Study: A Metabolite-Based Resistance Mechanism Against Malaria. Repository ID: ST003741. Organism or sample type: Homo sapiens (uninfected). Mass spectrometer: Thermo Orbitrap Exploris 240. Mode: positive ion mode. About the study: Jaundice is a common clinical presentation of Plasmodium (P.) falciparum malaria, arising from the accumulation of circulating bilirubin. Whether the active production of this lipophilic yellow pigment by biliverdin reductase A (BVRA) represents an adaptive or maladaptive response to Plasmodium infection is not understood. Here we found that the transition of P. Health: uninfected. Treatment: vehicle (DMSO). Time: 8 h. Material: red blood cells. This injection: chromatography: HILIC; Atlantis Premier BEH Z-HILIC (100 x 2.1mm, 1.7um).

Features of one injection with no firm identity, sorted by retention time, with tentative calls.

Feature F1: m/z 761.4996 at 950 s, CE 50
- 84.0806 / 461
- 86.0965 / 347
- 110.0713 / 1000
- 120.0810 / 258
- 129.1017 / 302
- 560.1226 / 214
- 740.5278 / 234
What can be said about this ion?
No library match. No formula scored well. Fragments with one fitting formula: 129.1017 C6H13N2O+, 120.0810 C8H10N+, 110.0713 C5H8N3+, 86.0965 C5H12N+, 84.0806 C5H10N+.

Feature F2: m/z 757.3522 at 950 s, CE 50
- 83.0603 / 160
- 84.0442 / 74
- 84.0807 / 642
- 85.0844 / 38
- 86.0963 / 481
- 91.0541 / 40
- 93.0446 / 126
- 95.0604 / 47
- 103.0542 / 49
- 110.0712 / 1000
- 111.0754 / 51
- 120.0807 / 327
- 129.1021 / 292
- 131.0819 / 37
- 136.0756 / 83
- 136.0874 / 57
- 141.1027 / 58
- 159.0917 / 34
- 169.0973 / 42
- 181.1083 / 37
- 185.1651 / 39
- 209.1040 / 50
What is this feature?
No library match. No formula scored well. Fragments with one fitting formula: 136.0756 C8H10NO+, 129.1021 C6H13N2O+, 120.0807 C8H10N+, 110.0712 C5H8N3+, 93.0446 C5H5N2+, 86.0963 C5H12N+, 84.0807 C5H10N+, 84.0442 C4H6NO+, 83.0603 C4H7N2+. The spectrum may be mixed.

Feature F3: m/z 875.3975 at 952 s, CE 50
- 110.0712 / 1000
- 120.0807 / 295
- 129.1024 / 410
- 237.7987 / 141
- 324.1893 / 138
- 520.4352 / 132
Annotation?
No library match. No formula scored well. Fragments with one fitting formula: 129.1024 C6H13N2O+, 120.0807 C8H10N+, 110.0712 C5H8N3+. The spectrum may be mixed.

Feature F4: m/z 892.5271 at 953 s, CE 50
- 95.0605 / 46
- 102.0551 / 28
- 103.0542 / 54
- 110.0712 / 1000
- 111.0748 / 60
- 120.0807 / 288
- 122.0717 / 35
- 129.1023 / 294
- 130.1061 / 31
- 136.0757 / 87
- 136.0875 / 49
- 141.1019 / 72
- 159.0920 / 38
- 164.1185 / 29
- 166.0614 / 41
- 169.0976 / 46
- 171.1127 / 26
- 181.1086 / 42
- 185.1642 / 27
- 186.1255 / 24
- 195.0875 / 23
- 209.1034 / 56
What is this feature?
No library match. No formula scored well. Fragments with one fitting formula: 141.1019 C7H13N2O+, 136.0757 C8H10NO+, 129.1023 C6H13N2O+, 120.0807 C8H10N+, 110.0712 C5H8N3+, 103.0542 C8H7+.

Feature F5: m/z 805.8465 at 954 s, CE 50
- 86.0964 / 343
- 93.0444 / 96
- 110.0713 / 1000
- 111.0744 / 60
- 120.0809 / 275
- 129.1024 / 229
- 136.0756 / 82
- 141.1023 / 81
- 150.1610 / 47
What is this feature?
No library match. No formula scored well. Fragments with one fitting formula: 141.1023 C7H13N2O+, 136.0756 C8H10NO+, 129.1024 C6H13N2O+, 120.0809 C8H10N+, 110.0713 C5H8N3+, 93.0444 C5H5N2+, 86.0964 C5H12N+. The spectrum may be mixed.

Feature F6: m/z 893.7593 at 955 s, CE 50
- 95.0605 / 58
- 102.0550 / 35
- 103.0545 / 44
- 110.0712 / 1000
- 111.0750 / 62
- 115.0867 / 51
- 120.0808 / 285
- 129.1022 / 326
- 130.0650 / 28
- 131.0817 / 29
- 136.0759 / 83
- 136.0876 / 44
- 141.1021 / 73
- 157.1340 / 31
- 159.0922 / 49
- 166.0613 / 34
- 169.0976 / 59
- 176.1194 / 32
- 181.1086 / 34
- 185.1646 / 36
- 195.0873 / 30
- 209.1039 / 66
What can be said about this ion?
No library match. No formula scored well. Fragments with one fitting formula: 141.1021 C7H13N2O+, 136.0759 C8H10NO+, 129.1022 C6H13N2O+, 120.0808 C8H10N+, 115.0867 C5H11N2O+, 110.0712 C5H8N3+, 95.0605 C5H7N2+. The spectrum may be mixed.

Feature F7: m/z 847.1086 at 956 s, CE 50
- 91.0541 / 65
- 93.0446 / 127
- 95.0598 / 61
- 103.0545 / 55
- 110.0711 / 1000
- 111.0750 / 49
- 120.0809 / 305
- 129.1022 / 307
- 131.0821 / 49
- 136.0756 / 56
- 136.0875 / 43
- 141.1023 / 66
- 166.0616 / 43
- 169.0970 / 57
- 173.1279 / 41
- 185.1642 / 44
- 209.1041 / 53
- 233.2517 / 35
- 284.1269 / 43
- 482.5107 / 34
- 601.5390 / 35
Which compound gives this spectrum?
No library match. No formula scored well. Fragments with one fitting formula: 169.0970 C8H13N2O2+, 141.1023 C7H13N2O+, 136.0756 C8H10NO+, 129.1022 C6H13N2O+, 120.0809 C8H10N+, 110.0711 C5H8N3+, 103.0545 C8H7+, 95.0598 C5H7N2+, 93.0446 C5H5N2+, 91.0541 C7H7+.

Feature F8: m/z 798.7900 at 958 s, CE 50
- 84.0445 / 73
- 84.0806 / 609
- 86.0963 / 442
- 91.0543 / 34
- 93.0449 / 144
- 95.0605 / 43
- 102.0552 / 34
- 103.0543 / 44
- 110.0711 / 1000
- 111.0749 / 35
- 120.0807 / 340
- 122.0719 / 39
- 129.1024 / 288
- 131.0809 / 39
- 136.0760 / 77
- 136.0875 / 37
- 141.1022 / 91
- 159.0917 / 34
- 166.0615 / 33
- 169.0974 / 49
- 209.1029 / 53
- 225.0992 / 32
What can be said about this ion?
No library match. No formula scored well. Fragments with one fitting formula: 141.1022 C7H13N2O+, 136.0760 C8H10NO+, 129.1024 C6H13N2O+, 120.0807 C8H10N+, 110.0711 C5H8N3+, 93.0449 C5H5N2+, 86.0963 C5H12N+, 84.0806 C5H10N+, 84.0445 C4H6NO+.

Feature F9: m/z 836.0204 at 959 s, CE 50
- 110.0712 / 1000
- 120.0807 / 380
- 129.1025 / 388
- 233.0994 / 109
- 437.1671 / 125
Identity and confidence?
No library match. No formula scored well. Fragments with one fitting formula: 129.1025 C6H13N2O+, 120.0807 C8H10N+, 110.0712 C5H8N3+. The spectrum may be mixed.

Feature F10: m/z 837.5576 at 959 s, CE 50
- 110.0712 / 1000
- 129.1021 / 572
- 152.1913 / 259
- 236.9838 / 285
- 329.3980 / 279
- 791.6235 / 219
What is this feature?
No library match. No formula scored well. Fragments with one fitting formula: 129.1021 C6H13N2O+, 110.0712 C5H8N3+.

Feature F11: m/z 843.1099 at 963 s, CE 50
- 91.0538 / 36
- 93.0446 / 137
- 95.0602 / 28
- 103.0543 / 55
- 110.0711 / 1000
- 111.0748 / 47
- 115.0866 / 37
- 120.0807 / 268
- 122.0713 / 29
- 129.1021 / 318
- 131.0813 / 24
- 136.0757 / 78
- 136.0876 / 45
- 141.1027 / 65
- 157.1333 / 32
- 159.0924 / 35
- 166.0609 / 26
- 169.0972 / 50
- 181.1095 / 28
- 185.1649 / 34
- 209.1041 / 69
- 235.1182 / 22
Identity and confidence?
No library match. No formula scored well. Fragments with one fitting formula: 169.0972 C8H13N2O2+, 136.0757 C8H10NO+, 129.1021 C6H13N2O+, 120.0807 C8H10N+, 110.0711 C5H8N3+, 103.0543 C8H7+, 93.0446 C5H5N2+. The spectrum may be mixed.

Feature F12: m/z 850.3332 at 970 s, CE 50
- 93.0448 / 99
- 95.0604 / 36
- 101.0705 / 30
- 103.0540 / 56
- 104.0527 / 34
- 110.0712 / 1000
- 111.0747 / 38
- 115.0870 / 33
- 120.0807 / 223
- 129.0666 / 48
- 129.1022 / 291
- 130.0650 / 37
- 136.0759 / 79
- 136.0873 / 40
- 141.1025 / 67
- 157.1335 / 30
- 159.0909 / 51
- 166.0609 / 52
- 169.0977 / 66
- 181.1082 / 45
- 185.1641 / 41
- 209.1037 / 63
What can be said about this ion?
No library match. No formula scored well. Fragments with one fitting formula: 141.1025 C7H13N2O+, 136.0759 C8H10NO+, 129.1022 C6H13N2O+, 120.0807 C8H10N+, 110.0712 C5H8N3+, 103.0540 C8H7+, 93.0448 C5H5N2+. The spectrum may be mixed.

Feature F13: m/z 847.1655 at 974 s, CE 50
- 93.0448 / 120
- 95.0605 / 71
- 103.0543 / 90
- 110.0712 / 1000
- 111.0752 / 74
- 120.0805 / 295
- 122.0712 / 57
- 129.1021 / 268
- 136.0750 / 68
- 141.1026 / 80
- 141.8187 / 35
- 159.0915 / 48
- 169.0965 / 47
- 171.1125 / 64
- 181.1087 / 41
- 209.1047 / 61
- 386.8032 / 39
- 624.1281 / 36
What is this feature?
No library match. No formula scored well. Fragments with one fitting formula: 171.1125 C8H15N2O2+, 129.1021 C6H13N2O+, 122.0712 C6H8N3+, 120.0805 C8H10N+, 110.0712 C5H8N3+, 103.0543 C8H7+, 95.0605 C5H7N2+, 93.0448 C5H5N2+. The spectrum may be mixed.

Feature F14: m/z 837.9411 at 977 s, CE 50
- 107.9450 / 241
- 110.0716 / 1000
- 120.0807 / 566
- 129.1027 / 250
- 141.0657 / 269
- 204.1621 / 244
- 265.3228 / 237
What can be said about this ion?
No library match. No formula scored well. Fragments with one fitting formula: 141.0657 C6H9N2O2+, 120.0807 C8H10N+, 110.0716 C5H8N3+.

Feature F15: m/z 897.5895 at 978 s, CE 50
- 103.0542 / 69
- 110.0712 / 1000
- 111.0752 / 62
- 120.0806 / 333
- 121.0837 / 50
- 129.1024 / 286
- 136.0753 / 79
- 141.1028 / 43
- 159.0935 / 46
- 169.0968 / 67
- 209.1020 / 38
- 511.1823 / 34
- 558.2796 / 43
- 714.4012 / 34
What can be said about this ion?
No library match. No formula scored well. Fragments with one fitting formula: 169.0968 C8H13N2O2+, 136.0753 C8H10NO+, 129.1024 C6H13N2O+, 120.0806 C8H10N+, 110.0712 C5H8N3+, 103.0542 C8H7+.
